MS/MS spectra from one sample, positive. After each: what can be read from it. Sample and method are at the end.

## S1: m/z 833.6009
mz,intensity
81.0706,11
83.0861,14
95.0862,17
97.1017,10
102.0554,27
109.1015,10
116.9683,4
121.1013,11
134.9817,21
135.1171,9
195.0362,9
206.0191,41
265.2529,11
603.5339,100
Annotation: [M+NH4]+ of C44H82NO10P; a weak lead is CCCCCCCCC=CCCCCCCCC(=O)OCC(COP(=O)(O)OCCNC(=O)OCC)OC(=O)CCCCCCCC=CCCCCCCCC or something close to it. This ion alone may not settle the call. Estimated probability 0.50. tR 20.6 min.
Peak formulas, by exact mass: 81.0706 C6H9+ | 83.0861 C6H11+ | 95.0862 C7H11+ | 97.1017 C7H13+ | 102.0554 C4H8NO2+ | 109.1015 C8H13+ | 121.1013 C9H13+ | 135.1171 C10H15+ | 265.2529 C18H33O+ | 603.5339 C34H71N2O6+

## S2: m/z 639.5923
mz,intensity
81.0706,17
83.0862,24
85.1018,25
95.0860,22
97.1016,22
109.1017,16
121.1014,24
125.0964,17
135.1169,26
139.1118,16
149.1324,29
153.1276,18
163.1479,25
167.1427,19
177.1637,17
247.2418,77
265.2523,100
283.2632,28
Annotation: Tentative composition C40H79O5+. This ion alone may not settle the call. Estimated probability 0.57. tR 20.7 min.
Peak formulas, by exact mass: 81.0706 C6H9+ | 83.0862 C6H11+ | 85.1018 C6H13+ | 95.0860 C7H11+ | 97.1016 C7H13+ | 109.1017 C8H13+ | 121.1014 C9H13+ | 125.0964 C8H13O+ | 135.1169 C10H15+ | 139.1118 C9H15O+ | 149.1324 C11H17+ | 153.1276 C10H17O+ | 163.1479 C12H19+ | 167.1427 C11H19O+ | 177.1637 C13H21+

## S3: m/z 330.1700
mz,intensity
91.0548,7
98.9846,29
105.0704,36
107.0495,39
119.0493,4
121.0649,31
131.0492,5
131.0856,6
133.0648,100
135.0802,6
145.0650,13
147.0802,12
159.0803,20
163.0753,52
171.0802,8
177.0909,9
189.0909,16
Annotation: [M+NH4]+ of C19H20O4; a weak lead is c1cc(OCC2CO2)ccc1Cc1ccc(OCC2CO2)cc1 or something close to it. Class: Benzene and substituted derivatives. Estimated probability 0.57. tR 20.7 min.
Peak formulas, by exact mass: 91.0548 C7H7+ | 105.0704 C8H9+ | 107.0495 C7H7O+ | 119.0493 C8H7O+ | 121.0649 C8H9O+ | 131.0492 C9H7O+ | 131.0856 C10H11+ | 133.0648 C9H9O+ | 135.0802 C9H11O+ | 145.0650 C10H9O+ | 147.0802 C10H11O+ | 159.0803 C11H11O+ | 163.0753 C10H11O2+ | 171.0802 C12H11O+ | 177.0909 C11H13O2+ | 189.0909 C12H13O2+
Chance of each structure for C19H20O4 [M+NH4]+: 0.18 c1cc(OCC2CO2)ccc1Cc1ccc(OCC2CO2)cc1 | 0.12 c1ccc(OCC2CO2)c(Cc2ccccc2OCC2CO2)c1 | 0.07 c1ccc(OCC2CO2)c(Cc2ccc(OCC3CO3)cc2)c1 | 0.63 other

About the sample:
Species: Homo sapiens
Mass spectrometer: Exactive (Thermo Scientific)
Study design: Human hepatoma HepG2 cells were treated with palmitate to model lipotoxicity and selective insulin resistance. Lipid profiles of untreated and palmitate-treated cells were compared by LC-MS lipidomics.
Run details: strain: HepG2; treatment: untreated control; extract: chloroform/methanol; material: hepatoma cells
Study: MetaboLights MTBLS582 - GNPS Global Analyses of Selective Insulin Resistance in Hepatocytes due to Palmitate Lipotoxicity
